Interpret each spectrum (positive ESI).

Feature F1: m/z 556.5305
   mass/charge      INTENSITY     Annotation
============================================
       57.0705            118        C4H9+
       60.0449           1000      C2H6NO+
       81.0702            125        C6H9+
       83.0858             94       C6H11+
       95.0857            147       C7H11+
      256.2640            126    C16H34NO+
      264.2692            378     C18H34N+
      265.2724            148
      282.2797            411    C18H36NO+
      283.2831             95
      300.2903            259   C18H38NO2+
      318.3009            103   C18H40NO3+
      538.5222            348 C34H68NO3+ loss of H2O
      539.5256            149
ID: Probably Cer 34:0;O3, C34H69NO4, as [M+H]+. Eluted at 7.2 min.

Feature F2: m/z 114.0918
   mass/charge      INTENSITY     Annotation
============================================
       56.0501             78 C3H6N+ loss of C3H6O
       58.0657             96 C3H8N+ loss of C3H4O
       59.0371            160
       59.0609            360
       70.0656            294 C4H8N+ loss of C2H4O
       72.0448             84 C3H6NO+ loss of C3H6
       72.0812            188 C4H10N+ loss of C2H2O
       73.0764            256
       74.0604            172 C3H8NO+ loss of C3H4
       74.0968            168
       83.0606            230
       96.0446             90
       96.0810             70 C6H10N+ loss of H2O
      114.0918           1000 C6H12NO+ precursor
ID: C6H12NO+; most likely C6H11NO as [M+H]+. No structure assigned. Eluted at 7.2 min.
Structure candidates for C6H11NO [M+H]+, most likely first: Caprolactam, OC1=NCCCCC1, p=0.48; 3-iminohexan-2-one, CCCC(=N)C(C)=O, p=0.06; something else, p=0.46

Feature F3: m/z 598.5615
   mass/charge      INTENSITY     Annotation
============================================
       61.0112            845       C2H5S+
       67.0547            342        C5H7+
       70.0656            420       C4H8N+
       81.0702            554        C6H9+
       83.0858            262       C6H11+
       95.0858            611       C7H11+
      109.1016            389       C8H13+
      115.0870            418
      266.2848            808     C18H36N+
      283.2831            239
      297.2618            396     C19H37S+
      314.2883           1000    C19H40NS+
      332.2988            341   C19H42NOS+
      580.5497            270 C37H74NOS+ loss of H2O
ID: Ion formula probably C37H76NO2S+. Eluted at 7.2 min.

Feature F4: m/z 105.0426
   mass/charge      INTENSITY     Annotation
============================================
       58.0656            136
       60.0449             96
       60.0813           1000
       61.0847             36
       64.0163            895 C2H3NNa+ loss of C2H3N
       66.0343            468 C4H4N+ loss of H2NNa
ID: Composition C4H6N2Na+; not identified further. Another ion of the same compound would help confirm this. Eluted at 7.2 min.

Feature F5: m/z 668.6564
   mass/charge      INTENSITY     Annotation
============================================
       57.0705            141        C4H9+
       60.0449           1000      C2H6NO+
       69.0703            105        C5H9+
       71.0860            110       C5H11+
       81.0702            146        C6H9+
       83.0858            116       C6H11+
       95.0858            182       C7H11+
      264.2691            375     C18H34N+
      265.2726            130
      282.2798            395    C18H36NO+
      292.3005            103     C20H38N+
      300.2902            198   C18H38NO2+
      650.6456            231 C42H84NO3+ loss of H2O
      651.6494            120
ID: Probably Cer 42:0;O3, C42H85NO4, as [M+H]+. Eluted at 7.3 min.

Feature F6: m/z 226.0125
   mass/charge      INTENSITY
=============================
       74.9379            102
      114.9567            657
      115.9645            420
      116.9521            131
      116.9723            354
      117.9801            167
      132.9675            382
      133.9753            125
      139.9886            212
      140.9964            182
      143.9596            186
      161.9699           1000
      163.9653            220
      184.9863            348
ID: Reads as inorganic or metal-containing ion. Eluted at 7.3 min.

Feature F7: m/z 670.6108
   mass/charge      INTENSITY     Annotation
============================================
       57.0705            162        C4H9+
       60.0450           1000      C2H6NO+
       67.0547            141        C5H7+
       71.0860            164       C5H11+
       81.0702            185        C6H9+
       83.0858            146       C6H11+
       95.0858            203       C7H11+
      264.2692            410     C18H34N+
      265.2725            191
      282.2798            563    C18H36NO+
      283.2832            174
      301.2940            129
      651.6483            148
      670.6128            908 C42H81NNaO3+ precursor
ID: Tentatively the lipid Cer 42:2;O2 (C42H81NO3, [M+Na]+). Another ion of the same compound would help confirm this. Eluted at 7.3 min.

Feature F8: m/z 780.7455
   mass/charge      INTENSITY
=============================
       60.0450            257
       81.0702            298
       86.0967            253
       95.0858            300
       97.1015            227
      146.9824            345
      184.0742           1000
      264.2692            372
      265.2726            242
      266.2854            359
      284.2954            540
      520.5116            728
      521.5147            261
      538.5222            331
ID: By mass alone: 97.1015 C7H13+, 95.0858 C7H11+, 86.0967 C5H12N+, 81.0702 C6H9+, 60.0450 C2H6NO+. Eluted at 7.3 min.

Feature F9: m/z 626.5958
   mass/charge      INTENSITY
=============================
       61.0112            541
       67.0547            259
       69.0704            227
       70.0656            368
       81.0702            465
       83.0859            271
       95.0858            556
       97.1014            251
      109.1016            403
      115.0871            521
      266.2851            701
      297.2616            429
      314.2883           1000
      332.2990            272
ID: By mass alone: 115.0871 C5H11N2O+, 109.1016 C8H13+, 97.1014 C7H13+, 95.0858 C7H11+, 83.0859 C6H11+, 81.0702 C6H9+, 70.0656 C4H8N+, 69.0704 C5H9+, 67.0547 C5H7+. Eluted at 7.3 min.

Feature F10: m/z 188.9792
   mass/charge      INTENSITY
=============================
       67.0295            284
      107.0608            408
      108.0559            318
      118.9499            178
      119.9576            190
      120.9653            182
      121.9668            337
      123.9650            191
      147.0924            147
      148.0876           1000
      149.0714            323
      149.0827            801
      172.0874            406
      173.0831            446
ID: Unknown. Eluted at 7.3 min.

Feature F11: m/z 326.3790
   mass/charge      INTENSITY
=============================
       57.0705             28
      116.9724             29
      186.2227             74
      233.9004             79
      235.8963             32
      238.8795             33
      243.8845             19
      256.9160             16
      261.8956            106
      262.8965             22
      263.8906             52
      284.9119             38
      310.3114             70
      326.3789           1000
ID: Ion formula probably C22H48N+. Eluted at 7.3 min.

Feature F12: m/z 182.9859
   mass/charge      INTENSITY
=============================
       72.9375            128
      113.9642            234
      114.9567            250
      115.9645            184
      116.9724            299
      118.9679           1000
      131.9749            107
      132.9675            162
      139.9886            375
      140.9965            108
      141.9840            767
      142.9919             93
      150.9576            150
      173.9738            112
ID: Reads as inorganic or metal-containing ion. Eluted at 7.3 min.

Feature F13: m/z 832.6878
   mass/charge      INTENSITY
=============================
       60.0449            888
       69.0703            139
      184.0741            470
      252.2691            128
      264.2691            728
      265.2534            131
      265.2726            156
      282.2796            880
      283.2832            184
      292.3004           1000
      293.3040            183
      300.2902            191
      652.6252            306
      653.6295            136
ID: Losses from the precursor: C6H12O6 to 652.6252. By mass alone: 69.0703 C5H9+, 60.0449 C2H6NO+. Eluted at 7.4 min.

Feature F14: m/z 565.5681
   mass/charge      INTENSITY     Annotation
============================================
      264.2690            131     C18H34N+
      265.2725             45
      281.2956            271    C18H37N2+
      282.2797           1000    C18H36NO+
      283.2830            195
      292.3003             30
      299.3062            207   C18H39N2O+
      300.3096             46
      309.3270            265    C20H41N2+
      310.3112            840    C20H40NO+
      311.3144            183
      327.3376            201   C20H43N2O+
      328.3409             42
      565.5677             61 C36H73N2O2+ precursor
ID: Likely N-[2-(hexadecanoylamino)ethyl]octadecanamide, CCCCCCCCCCCCCCCCCC(=O)NCCNC(=O)CCCCCCCCCCCCCCC or a close isomer (C36H72N2O2, [M+H]+). Eluted at 7.4 min.
Structure candidates for C36H72N2O2 [M+H]+, most likely first: N-[2-(hexadecanoylamino)ethyl]octadecanamide, CCCCCCCCCCCCCCCCCC(=O)NCCNC(=O)CCCCCCCCCCCCCCC, p=0.73; something else, p=0.27

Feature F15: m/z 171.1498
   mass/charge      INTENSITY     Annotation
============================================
       55.0549             59        C4H7+
       59.0609             35
       72.0448            603 C3H6NO+ loss of C6H13N
       72.0812             30
       83.0858            134 C6H11+ loss of C3H8N2O
       84.0446             41 C4H6NO+ loss of C5H13N
       86.0967             85 C5H12N+ loss of C4H7NO
       89.0712            898 C3H9N2O+ loss of C6H10
      109.0155             37
      112.0760             59 C6H10NO+ loss of C3H9N
      129.1028             30
      130.0507             42
      130.0618            213
      171.1497           1000 C9H19N2O+ precursor
ID: C9H19N2O+; most likely C9H18N2O as [M+H]+. No structure assigned. Eluted at 7.4 min.
Structure candidates for C9H18N2O [M+H]+, most likely first: 3-Cyclohexyl-1,1-dimethylurea, CN(C)C(=O)NC1CCCCC1, p=0.27; something else, p=0.73

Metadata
Source: Mus musculus
Acquired on: Q Exactive
Preparation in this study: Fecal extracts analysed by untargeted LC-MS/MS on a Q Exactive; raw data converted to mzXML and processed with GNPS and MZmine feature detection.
Material: feces
Dataset: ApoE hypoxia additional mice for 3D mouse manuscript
Tags: bile acids, murine
Accession: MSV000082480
